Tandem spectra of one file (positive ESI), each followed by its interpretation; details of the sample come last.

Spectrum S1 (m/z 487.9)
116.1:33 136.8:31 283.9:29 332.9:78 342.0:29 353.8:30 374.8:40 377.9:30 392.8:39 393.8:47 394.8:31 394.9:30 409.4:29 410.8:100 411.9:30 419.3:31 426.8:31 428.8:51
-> Reads as inorganic or metal-containing ion. Estimated probability 0.65. RT = 2.4 min

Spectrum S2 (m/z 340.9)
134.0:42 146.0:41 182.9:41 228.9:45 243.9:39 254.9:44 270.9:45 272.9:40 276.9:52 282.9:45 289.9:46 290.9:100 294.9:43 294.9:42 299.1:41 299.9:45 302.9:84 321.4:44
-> Reads as inorganic or metal-containing ion. Estimated probability 0.65. RT = 2.6 min

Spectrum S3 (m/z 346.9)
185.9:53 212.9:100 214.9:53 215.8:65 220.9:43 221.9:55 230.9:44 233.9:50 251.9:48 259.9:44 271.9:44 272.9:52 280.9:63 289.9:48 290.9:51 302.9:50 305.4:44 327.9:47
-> Reads as inorganic or metal-containing ion. Estimated probability 0.65. RT = 2.6 min

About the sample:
Listed for the study as a whole: Acropora yongei, Pocillopora damicornis, Bryopsis, Halimeda
MS platform: maXis
Study design: Laboratory experiment in which the coral Acropora yongei was placed in direct and indirect interaction with two algae species, another coral species, and cold temperature. The design tests how these interactions alter coral and algal metabolite profiles.
Method: maXis instrument
Project: coral-algae laboratory interaction experiments
Tags: coral, algae
